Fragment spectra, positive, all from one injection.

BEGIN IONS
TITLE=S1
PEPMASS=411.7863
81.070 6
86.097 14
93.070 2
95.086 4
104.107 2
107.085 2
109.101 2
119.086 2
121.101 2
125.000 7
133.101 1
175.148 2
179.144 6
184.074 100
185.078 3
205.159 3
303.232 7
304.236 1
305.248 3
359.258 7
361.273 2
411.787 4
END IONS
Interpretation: Small ions: 86.097 C5H12N+, 81.070 C6H9+. No confident formula. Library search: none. Observed at 654 s. Collision energy 30.

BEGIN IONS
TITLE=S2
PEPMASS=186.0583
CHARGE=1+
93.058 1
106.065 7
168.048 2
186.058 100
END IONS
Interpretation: Ion formula probably C8H12NO2S+. The call may need more than this one scan. Estimated probability 0.82. Observed at 655 s. Collision energy 30.
Peak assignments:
  m/z 93.058 C6H7N+•
  m/z 106.065 C7H8N+ (loss of CH4O2S)
  m/z 168.048 C8H10NOS+ (loss of H2O)
  m/z 186.058 precursor

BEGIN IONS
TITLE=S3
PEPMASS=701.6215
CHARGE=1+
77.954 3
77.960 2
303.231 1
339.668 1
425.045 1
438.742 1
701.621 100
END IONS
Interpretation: Composition C47H82NaO2+; not identified further. Another ion of the same compound would help confirm this. Observed at 657 s. Collision energy 30.

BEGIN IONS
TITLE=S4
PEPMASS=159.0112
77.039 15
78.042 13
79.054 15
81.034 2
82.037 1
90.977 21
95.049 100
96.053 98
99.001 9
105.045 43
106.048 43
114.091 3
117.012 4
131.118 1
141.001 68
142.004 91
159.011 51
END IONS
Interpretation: Best structure, with high confidence: Benzenesulfonic acid, O=S(=O)(O)c1ccccc1 (C6H6O3S, [M+H]+). Much of the strong signal is not assigned to this ion. Observed at 657 s. Collision energy 30.

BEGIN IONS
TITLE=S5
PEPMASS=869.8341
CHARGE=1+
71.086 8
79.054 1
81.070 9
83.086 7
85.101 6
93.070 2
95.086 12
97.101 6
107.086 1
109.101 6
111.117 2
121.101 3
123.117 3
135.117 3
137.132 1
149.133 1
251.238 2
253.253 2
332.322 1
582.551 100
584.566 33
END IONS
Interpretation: Small ions: 109.101 C8H13+, 97.101 C7H13+, 95.086 C7H11+, 85.101 C6H13+, 83.086 C6H11+, 81.070 C6H9+, 71.086 C5H11+. No confident formula. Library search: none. Observed at 658 s. Collision energy 30.

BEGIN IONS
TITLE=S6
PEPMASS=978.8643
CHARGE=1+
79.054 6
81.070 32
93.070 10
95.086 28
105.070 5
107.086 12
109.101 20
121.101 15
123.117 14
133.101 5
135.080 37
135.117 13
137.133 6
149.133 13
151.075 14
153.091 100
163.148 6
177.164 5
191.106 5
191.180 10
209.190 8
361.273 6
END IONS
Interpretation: Small ions: 163.148 C12H19+, 153.091 C9H13O2+, 151.075 C9H11O2+, 149.133 C11H17+, 137.133 C10H17+, 135.117 C10H15+, 135.080 C9H11O+, 123.117 C9H15+, 109.101 C8H13+, 107.086 C8H11+, 105.070 C8H9+, 95.086 C7H11+, 93.070 C7H9+, 81.070 C6H9+, 79.054 C6H7+. No confident formula. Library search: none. Observed at 658 s. Collision energy 30.

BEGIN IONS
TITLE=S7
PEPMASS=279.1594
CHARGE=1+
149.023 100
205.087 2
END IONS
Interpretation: Tentatively Dibutyl phthalate, CCCCOC(=O)c1ccccc1C(=O)OCCCC or a related isomer (C16H22O4, [M+H]+). Estimated probability 0.64. Observed at 658 s. Collision energy 30.
Peak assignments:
  m/z 149.023 C8H5O3+ (loss of C8H18O)
Candidates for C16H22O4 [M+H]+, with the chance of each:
  Dibutyl phthalate, CCCCOC(=O)c1ccccc1C(=O)OCCCC: 0.48
  Diisobutyl phthalate, CC(C)COC(=O)c1ccccc1C(=O)OCC(C)C: 0.07
  Octyl hydrogen phthalate, CCCCCCCCOC(=O)c1ccccc1C(=O)O: 0.06
  Butyl isobutyl phthalate, CCCCOC(=O)c1ccccc1C(=O)OCC(C)C: 0.03
  other: 0.36

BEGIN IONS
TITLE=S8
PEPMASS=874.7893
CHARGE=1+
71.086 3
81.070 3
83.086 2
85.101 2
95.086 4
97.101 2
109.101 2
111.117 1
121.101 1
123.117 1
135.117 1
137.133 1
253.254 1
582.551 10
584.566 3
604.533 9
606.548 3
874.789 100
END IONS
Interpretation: Small ions: 135.117 C10H15+, 123.117 C9H15+, 111.117 C8H15+, 109.101 C8H13+, 97.101 C7H13+, 95.086 C7H11+, 85.101 C6H13+, 83.086 C6H11+, 81.070 C6H9+, 71.086 C5H11+. No confident formula. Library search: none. Observed at 658 s. Collision energy 30.

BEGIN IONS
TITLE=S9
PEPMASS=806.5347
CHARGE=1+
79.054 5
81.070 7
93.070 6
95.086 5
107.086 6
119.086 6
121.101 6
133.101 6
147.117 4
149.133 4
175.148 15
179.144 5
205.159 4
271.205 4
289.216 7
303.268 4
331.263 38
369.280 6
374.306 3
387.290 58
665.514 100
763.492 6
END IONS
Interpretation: Ion formula probably C45H77NO9P+. Estimated probability 0.86. Observed at 658 s. Collision energy 30.
Peak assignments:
  m/z 79.054 C6H7+
  m/z 81.070 C6H9+
  m/z 93.070 C7H9+
  m/z 95.086 C7H11+
  m/z 107.086 C8H11+
  m/z 119.086 C9H11+
  m/z 133.101 C10H13+
  m/z 147.117 C11H15+
  m/z 149.133 C11H17+
  m/z 175.148 C13H19+
  m/z 179.144 C12H19O+
  m/z 289.216 C19H29O2+
  m/z 331.263 C22H35O2+
  m/z 369.280 C25H37O2+
  m/z 387.290 C25H39O3+
  m/z 665.514 C43H69O5+ (loss of C2H8NO4P)
  m/z 763.492 C43H72O9P+ (loss of C2H5N)

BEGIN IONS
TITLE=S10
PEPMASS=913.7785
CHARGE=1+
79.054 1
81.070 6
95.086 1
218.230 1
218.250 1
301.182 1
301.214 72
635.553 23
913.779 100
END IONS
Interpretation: Ion formula probably C63H102NaO2+. Another ion of the same compound would help confirm this. Estimated probability 0.71. Observed at 659 s. Collision energy 30.
Peak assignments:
  m/z 81.070 C6H9+
  m/z 301.214 C18H30NaO2+
  m/z 913.779 precursor

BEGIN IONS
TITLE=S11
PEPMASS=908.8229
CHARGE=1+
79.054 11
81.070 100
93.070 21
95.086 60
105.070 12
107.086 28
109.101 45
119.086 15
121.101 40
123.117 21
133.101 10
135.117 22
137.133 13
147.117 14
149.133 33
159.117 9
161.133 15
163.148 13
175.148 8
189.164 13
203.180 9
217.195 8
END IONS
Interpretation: C63H106NO2+; most likely C63H102O2 as [M+NH4]+. No structure assigned. Estimated probability 0.72. Observed at 659 s. Collision energy 30.
Peak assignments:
  m/z 79.054 C6H7+
  m/z 81.070 C6H9+
  m/z 93.070 C7H9+
  m/z 95.086 C7H11+
  m/z 105.070 C8H9+
  m/z 107.086 C8H11+
  m/z 109.101 C8H13+
  m/z 119.086 C9H11+
  m/z 123.117 C9H15+
  m/z 133.101 C10H13+
  m/z 135.117 C10H15+
  m/z 137.133 C10H17+
  m/z 147.117 C11H15+
  m/z 149.133 C11H17+
  m/z 159.117 C12H15+
  m/z 161.133 C12H17+
  m/z 163.148 C12H19+
  m/z 175.148 C13H19+
  m/z 189.164 C14H21+
  m/z 203.180 C15H23+
  m/z 217.195 C16H25+
Candidates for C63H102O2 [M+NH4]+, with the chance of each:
  CCC=CCC=CCC=CCCCCCCCC(=O)OCC=C(C)CCC=C(C)CCC=C(C)CCC=C(C)CCC=C(C)CCC=C(C)CCC=C(C)CCC=C(C)CCC=C(C)C: 0.10
  other: 0.90

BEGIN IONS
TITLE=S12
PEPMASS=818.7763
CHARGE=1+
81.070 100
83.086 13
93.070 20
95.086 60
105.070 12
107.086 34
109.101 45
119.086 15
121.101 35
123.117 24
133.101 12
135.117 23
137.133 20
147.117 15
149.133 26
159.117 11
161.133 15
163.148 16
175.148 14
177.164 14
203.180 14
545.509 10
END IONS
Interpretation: Small ions: 163.148 C12H19+, 161.133 C12H17+, 159.117 C12H15+, 149.133 C11H17+, 147.117 C11H15+, 137.133 C10H17+, 135.117 C10H15+, 133.101 C10H13+, 123.117 C9H15+, 119.086 C9H11+, 109.101 C8H13+, 107.086 C8H11+, 105.070 C8H9+, 95.086 C7H11+, 93.070 C7H9+, 83.086 C6H11+, 81.070 C6H9+. No confident formula. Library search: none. Observed at 663 s. Collision energy 30.

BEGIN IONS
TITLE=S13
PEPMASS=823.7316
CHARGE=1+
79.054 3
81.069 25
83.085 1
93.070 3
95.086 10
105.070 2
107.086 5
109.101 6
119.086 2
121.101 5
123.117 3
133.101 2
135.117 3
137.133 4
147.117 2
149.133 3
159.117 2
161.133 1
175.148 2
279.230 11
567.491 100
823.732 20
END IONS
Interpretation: Small ions: 109.101 C8H13+, 95.086 C7H11+. No confident formula. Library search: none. Observed at 663 s. Collision energy 30.

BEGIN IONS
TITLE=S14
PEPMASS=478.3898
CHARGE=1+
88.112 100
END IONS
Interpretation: Composition C29H52NO4+; not identified further. Likely class: Steroids and steroid derivatives. A better scan would help confirm this. Estimated probability 0.90. Observed at 664 s. Collision energy 30.
Peak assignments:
  m/z 88.112 C5H14N+

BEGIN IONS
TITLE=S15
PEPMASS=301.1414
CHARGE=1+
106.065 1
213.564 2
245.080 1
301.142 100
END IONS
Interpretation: Ion formula probably C16H22NaO4+. A better scan would help confirm this. Observed at 666 s. Collision energy 30.

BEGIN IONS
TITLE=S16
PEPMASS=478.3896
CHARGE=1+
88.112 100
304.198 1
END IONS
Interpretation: Ion formula probably C29H52NO4+. Estimated probability 0.85. Observed at 667 s. Collision energy 30.
Peak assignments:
  m/z 88.112 C5H14N+

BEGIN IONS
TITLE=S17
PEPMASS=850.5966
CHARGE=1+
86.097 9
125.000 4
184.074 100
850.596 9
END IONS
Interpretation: C48H85NO9P+; most likely C48H84NO9P as [M+H]+. No structure assigned. Estimated probability 0.89. Observed at 667 s. Collision energy 30.
Peak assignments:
  m/z 86.097 C5H12N+
  m/z 125.000 C2H6O4P+
  m/z 184.074 C5H15NO4P+
  m/z 850.596 precursor

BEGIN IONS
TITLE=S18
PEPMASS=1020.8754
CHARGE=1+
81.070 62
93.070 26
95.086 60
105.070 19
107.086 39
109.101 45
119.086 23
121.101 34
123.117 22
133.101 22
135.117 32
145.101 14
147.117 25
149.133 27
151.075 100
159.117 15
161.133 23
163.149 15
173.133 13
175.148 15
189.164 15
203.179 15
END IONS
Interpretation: Small ions: 173.133 C13H17+, 163.149 C12H19+, 161.133 C12H17+, 159.117 C12H15+, 151.075 C9H11O2+, 149.133 C11H17+, 147.117 C11H15+, 145.101 C11H13+, 135.117 C10H15+, 133.101 C10H13+, 123.117 C9H15+, 119.086 C9H11+, 109.101 C8H13+, 107.086 C8H11+, 105.070 C8H9+, 95.086 C7H11+, 93.070 C7H9+, 81.070 C6H9+. No confident formula. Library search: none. Observed at 669 s. Collision energy 30.

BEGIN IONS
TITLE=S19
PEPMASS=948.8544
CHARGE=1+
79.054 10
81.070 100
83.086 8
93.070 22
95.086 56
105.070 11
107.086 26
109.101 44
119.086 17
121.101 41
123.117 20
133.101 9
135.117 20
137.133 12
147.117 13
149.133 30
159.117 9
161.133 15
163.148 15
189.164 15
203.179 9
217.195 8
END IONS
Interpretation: Small ions: 163.148 C12H19+, 161.133 C12H17+, 159.117 C12H15+, 149.133 C11H17+, 147.117 C11H15+, 137.133 C10H17+, 135.117 C10H15+, 133.101 C10H13+, 123.117 C9H15+, 119.086 C9H11+, 109.101 C8H13+, 107.086 C8H11+, 105.070 C8H9+, 95.086 C7H11+, 93.070 C7H9+, 83.086 C6H11+, 81.070 C6H9+, 79.054 C6H7+. No confident formula. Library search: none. Observed at 670 s. Collision energy 30.

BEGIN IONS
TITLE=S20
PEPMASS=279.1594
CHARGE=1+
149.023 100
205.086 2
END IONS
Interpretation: Tentatively Dibutyl phthalate, CCCCOC(=O)c1ccccc1C(=O)OCCCC or a related isomer (C16H22O4, [M+H]+). Estimated probability 0.61. Observed at 671 s. Collision energy 30.
Peak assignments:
  m/z 149.023 C8H5O3+ (loss of C8H18O)
Candidates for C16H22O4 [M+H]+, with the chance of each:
  Dibutyl phthalate, CCCCOC(=O)c1ccccc1C(=O)OCCCC: 0.47
  Diisobutyl phthalate, CC(C)COC(=O)c1ccccc1C(=O)OCC(C)C: 0.06
  Octyl hydrogen phthalate, CCCCCCCCOC(=O)c1ccccc1C(=O)O: 0.05
  other: 0.42

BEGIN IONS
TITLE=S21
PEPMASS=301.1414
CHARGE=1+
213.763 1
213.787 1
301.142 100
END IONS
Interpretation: Ion formula probably C16H22NaO4+. A better scan would help confirm this. Observed at 671 s. Collision energy 30.

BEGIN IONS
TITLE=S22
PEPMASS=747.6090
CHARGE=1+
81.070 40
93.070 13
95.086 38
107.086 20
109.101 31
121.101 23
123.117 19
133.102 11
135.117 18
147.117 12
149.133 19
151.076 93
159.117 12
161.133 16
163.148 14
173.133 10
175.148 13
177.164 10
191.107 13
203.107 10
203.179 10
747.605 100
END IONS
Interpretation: Formula candidates: C53H79O2+, score 0.74; C41H83N2O9+, score 0.09. Top candidate: [M+H]+ of C53H78O2. If C53H79O2+: fragments: 203.179 C15H23+, 203.107 C13H15O2+, 191.107 C12H15O2+, 177.164 C13H21+, 175.148 C13H19+, 173.133 C13H17+, 163.148 C12H19+, 161.133 C12H17+, 159.117 C12H15+, 151.076 C9H11O2+, 149.133 C11H17+, 147.117 C11H15+, 135.117 C10H15+, 133.102 C10H13+, 123.117 C9H15+, 109.101 C8H13+, 107.086 C8H11+, 95.086 C7H11+, 93.070 C7H9+, 81.070 C6H9+. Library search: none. Observed at 672 s. Collision energy 30.

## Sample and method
Species: Arabidopsis thaliana
Mass spectrometer: Thermo Q Exactive HF hybrid Orbitrap
Method: lipidomics, CSH C18, positive mode
Material: plant tissue
Data set: Arabidopsis Nit1 knockout metabolomics
Accession: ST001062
